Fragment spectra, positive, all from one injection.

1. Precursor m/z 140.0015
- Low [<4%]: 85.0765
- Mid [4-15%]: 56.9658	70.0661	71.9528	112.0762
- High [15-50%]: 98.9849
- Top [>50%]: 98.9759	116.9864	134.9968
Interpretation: Likely inorganic or metal-containing ion. Retention 629 s.

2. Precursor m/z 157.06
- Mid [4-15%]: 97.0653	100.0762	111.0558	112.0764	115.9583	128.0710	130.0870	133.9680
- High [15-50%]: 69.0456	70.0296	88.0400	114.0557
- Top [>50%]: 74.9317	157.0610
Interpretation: Fragments with one fitting formula: 114.0557 C5H8NO2+, 111.0558 C5H7N2O+, 88.0400 C3H6NO2+, 70.0296 C3H4NO+, 69.0456 C3H5N2+. Retention 630 s.

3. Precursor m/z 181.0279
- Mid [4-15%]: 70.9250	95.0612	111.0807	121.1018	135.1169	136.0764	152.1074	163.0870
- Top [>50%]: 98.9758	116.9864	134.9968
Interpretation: Likely inorganic or metal-containing ion. Retention 631 s.

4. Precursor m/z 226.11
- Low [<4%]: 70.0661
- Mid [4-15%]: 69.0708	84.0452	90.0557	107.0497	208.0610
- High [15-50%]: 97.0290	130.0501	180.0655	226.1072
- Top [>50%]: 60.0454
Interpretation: Fragments with one fitting formula: 90.0557 C3H8NO2+, 84.0452 C4H6NO+, 69.0708 C5H9+, 60.0454 C2H6NO+. Retention 631 s.

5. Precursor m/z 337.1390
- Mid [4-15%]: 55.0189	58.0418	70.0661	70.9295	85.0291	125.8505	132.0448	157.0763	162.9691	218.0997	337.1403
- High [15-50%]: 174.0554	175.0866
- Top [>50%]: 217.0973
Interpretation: Fragments with one fitting formula: 157.0763 C10H9N2+, 85.0291 C4H5O2+, 70.0661 C4H8N+, 55.0189 C3H3O+. Retention 631 s.

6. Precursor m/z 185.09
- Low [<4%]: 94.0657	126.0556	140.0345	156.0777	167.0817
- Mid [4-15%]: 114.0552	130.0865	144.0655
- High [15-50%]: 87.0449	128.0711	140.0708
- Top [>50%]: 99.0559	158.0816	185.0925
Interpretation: Fragments with one fitting formula: 87.0449 C4H7O2+. Retention 632 s.

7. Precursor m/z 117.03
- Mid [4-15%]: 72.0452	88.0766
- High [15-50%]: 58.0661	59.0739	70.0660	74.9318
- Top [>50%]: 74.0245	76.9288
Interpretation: Fragments with one fitting formula: 74.0245 C2H4NO2+. Retention 632 s.

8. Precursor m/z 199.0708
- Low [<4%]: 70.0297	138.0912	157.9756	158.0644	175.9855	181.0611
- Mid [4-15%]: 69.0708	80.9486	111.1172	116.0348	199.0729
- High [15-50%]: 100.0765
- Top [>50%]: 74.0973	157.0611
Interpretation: Fragments with one fitting formula: 157.0611 C6H9N2O3+, 116.0348 C4H6NO3+, 100.0765 C5H10NO+, 74.0973 C4H12N+, 69.0708 C5H9+. Retention 633 s.

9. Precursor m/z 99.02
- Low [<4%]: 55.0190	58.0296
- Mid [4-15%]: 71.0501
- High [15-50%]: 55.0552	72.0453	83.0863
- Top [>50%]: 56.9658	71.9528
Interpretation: Not annotated. Retention 633 s.

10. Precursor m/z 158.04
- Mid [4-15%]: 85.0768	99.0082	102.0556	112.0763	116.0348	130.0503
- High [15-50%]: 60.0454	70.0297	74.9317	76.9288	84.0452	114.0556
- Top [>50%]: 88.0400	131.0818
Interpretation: Fragments with one fitting formula: 84.0452 C4H6NO+, 70.0297 C3H4NO+. Often a marker: 84.0452 (glutamate or glutamine fragment); isomers are possible. Retention 633 s.

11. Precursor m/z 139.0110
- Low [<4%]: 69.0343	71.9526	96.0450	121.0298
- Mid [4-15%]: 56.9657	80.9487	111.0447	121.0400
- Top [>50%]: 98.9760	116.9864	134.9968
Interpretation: Likely inorganic or metal-containing ion. Retention 634 s.

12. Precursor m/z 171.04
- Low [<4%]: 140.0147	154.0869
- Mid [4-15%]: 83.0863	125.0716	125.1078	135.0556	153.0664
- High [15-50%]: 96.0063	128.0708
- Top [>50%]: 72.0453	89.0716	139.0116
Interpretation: Fragments with one fitting formula: 72.0453 C3H6NO+. Retention 634 s.

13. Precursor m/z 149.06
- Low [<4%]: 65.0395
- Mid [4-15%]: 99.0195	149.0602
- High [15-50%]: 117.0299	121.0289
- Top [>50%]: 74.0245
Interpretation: Unassigned. Retention 635 s.

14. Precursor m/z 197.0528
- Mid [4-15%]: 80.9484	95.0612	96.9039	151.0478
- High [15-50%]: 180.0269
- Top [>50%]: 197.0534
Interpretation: Fragments with one fitting formula: 95.0612 C5H7N2+. Retention 636 s.

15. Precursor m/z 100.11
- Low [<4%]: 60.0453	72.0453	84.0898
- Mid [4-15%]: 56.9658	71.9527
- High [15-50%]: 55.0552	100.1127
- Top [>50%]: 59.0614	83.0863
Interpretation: No annotation. Retention 636 s.

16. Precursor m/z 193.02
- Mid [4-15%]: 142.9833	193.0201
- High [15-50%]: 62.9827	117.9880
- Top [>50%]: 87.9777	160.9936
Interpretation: Likely inorganic or metal-containing ion. Retention 637 s.

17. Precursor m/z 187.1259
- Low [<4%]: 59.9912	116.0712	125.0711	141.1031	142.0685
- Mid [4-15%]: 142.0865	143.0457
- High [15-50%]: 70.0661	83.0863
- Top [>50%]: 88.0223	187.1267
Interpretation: Fragments with one fitting formula: 83.0863 C6H11+, 70.0661 C4H8N+. Often a marker: 70.0661 (proline immonium); isomers are possible. Retention 640 s.

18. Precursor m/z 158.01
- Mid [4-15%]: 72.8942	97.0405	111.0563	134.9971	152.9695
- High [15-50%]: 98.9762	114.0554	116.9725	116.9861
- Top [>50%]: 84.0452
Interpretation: Likely inorganic or metal-containing ion. A better scan would help confirm this. Retention 642 s.

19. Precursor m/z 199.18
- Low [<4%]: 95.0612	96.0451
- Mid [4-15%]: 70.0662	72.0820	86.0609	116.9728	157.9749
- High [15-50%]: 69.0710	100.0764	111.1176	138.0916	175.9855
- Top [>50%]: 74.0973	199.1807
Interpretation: Fragments with one fitting formula: 111.1176 C8H15+, 100.0764 C5H10NO+, 86.0609 C4H8NO+, 74.0973 C4H12N+, 72.0820 C4H10N+, 70.0662 C4H8N+, 69.0710 C5H9+. Retention 642 s.

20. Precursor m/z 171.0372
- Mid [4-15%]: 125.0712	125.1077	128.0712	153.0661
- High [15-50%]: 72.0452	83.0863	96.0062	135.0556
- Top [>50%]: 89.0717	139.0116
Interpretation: Fragments with one fitting formula: 72.0452 C3H6NO+. Retention 645 s.

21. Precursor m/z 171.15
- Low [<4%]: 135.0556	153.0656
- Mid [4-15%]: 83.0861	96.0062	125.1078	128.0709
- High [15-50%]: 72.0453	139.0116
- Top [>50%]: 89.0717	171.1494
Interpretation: Fragments with one fitting formula: 125.1078 C7H13N2+, 89.0717 C3H9N2O+, 83.0861 C6H11+, 72.0453 C3H6NO+. Retention 648 s.

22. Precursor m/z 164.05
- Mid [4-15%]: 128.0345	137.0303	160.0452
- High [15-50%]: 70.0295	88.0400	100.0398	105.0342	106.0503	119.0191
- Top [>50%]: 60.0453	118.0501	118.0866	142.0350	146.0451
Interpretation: Fragments with one fitting formula: 100.0398 C4H6NO2+, 88.0400 C3H6NO2+, 70.0295 C3H4NO+, 60.0453 C2H6NO+. Retention 649 s.

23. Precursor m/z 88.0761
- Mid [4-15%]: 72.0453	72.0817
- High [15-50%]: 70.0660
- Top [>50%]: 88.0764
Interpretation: Fragments with one fitting formula: 72.0817 C4H10N+, 72.0453 C3H6NO+, 70.0660 C4H8N+. Often a marker: 70.0660 (proline immonium); isomers are possible. Retention 650 s.

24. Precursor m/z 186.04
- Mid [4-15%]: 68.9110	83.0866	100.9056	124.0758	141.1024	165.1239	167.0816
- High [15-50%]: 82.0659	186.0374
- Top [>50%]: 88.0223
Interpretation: Fragments with one fitting formula: 82.0659 C5H8N+. Retention 650 s.

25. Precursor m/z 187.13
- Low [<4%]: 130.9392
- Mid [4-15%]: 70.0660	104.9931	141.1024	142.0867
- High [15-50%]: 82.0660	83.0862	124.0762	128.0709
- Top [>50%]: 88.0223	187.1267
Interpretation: Not annotated. Retention 651 s.

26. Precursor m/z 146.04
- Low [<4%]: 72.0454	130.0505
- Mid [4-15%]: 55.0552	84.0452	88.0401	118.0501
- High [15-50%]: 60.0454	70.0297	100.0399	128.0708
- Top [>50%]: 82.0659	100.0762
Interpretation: Fragments with one fitting formula: 84.0452 C4H6NO+, 70.0297 C3H4NO+, 60.0454 C2H6NO+, 55.0552 C4H7+. Retention 651 s.

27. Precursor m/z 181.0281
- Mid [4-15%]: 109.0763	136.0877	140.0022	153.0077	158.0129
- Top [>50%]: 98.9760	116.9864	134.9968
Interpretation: Reads as calcium adduct ion (CaC9H10Na+). Retention 652 s.

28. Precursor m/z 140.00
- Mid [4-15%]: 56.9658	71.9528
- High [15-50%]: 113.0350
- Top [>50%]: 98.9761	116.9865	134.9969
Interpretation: Likely inorganic or metal-containing ion. Retention 655 s.

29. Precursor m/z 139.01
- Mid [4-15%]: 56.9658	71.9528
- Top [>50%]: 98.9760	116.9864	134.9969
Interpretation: Likely inorganic or metal-containing ion. Retention 655 s.

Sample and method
Species: Mesorhizobium_sp
Instrument: Q Exactive
Preparation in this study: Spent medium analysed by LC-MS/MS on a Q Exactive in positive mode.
Sample: treatment: bacterial isolate incubation in plant exudates; strain: URHA0056; material: spent medium; method: Q Exactive, positive mode, LC-MS/MS
Study: Avena isolates exudates uptake
